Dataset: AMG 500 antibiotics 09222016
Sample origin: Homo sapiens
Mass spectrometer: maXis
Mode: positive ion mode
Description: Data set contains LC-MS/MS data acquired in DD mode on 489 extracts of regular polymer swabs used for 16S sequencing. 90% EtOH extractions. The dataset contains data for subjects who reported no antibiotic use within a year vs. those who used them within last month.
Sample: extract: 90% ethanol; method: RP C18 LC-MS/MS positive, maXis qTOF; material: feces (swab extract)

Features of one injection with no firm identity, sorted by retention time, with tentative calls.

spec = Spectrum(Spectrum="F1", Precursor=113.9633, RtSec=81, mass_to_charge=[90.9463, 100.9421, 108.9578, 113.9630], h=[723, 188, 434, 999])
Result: Likely iron adduct ion: FeC2H4NO+. A better scan would help confirm this. (p = 0.95)

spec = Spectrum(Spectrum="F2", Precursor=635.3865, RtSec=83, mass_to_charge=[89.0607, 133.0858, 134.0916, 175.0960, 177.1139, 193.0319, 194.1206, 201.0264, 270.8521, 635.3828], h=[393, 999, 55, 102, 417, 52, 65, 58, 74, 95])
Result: [M+H]+ of C28H58O15; probably HO-PEG14-OH, OCCOCCOCCOCCOCCOCCOCCOCCOCCOCCOCCOCCOCCOCCO or a near isomer. A better scan would help confirm this. (p = 0.71).
Structure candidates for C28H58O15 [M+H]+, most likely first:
- HO-PEG14-OH, OCCOCCOCCOCCOCCOCCOCCOCCOCCOCCOCCOCCOCCOCCO, p=33%
- other, p=67%

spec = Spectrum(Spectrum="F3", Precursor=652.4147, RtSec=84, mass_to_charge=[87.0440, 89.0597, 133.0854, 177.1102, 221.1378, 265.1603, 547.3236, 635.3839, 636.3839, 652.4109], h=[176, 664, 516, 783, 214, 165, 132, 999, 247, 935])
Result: [M+NH4]+ of C28H58O15; probably HO-PEG14-OH, OCCOCCOCCOCCOCCOCCOCCOCCOCCOCCOCCOCCOCCOCCO or a near isomer. (p = 0.74).
Structure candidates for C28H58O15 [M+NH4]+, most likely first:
- HO-PEG14-OH, OCCOCCOCCOCCOCCOCCOCCOCCOCCOCCOCCOCCOCCOCCO, p=35%
- other, p=65%

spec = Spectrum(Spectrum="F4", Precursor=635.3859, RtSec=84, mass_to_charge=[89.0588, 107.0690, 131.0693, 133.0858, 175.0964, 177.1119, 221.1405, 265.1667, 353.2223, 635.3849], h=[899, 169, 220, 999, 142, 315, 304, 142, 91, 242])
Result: [M+H]+ of C28H58O15; probably HO-PEG14-OH, OCCOCCOCCOCCOCCOCCOCCOCCOCCOCCOCCOCCOCCOCCO or a near isomer. A better scan would help confirm this. (p = 0.71).
Structure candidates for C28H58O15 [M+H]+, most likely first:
- HO-PEG14-OH, OCCOCCOCCOCCOCCOCCOCCOCCOCCOCCOCCOCCOCCOCCO, p=33%
- other, p=67%

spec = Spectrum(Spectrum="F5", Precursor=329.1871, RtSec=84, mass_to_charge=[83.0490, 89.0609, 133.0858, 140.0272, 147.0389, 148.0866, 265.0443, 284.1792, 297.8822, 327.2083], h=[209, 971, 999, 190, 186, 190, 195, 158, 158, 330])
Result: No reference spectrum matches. Formula: undetermined. Fragments with one fitting formula: 133.0858 C6H13O3+, 83.0490 C5H7O+. Often a marker: 133.0858 (polyethylene glycol unit); isomers are possible.

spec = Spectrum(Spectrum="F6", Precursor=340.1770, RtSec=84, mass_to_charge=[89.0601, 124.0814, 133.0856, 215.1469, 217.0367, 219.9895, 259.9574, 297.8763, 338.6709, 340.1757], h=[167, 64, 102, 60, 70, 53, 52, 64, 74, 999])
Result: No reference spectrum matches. Formula: undetermined. Fragments with one fitting formula: 133.0856 C6H13O3+, 89.0601 C4H9O2+. Often a marker: 133.0856 (polyethylene glycol unit), 89.0601 (polyethylene glycol unit); isomers are possible.

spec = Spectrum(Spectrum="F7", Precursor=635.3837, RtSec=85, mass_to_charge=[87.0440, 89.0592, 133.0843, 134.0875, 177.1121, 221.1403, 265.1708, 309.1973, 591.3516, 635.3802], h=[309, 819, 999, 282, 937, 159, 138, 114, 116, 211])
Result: Tentative composition C28H59O15+. A better scan would help confirm this. (p = 0.75)

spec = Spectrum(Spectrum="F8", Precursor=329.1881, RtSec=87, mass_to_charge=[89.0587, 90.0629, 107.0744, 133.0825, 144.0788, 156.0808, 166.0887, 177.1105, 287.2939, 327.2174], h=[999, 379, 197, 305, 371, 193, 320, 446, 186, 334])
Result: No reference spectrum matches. Formula: undetermined. Fragments with one fitting formula: 89.0587 C4H9O2+. Often a marker: 89.0587 (polyethylene glycol unit); isomers are possible.
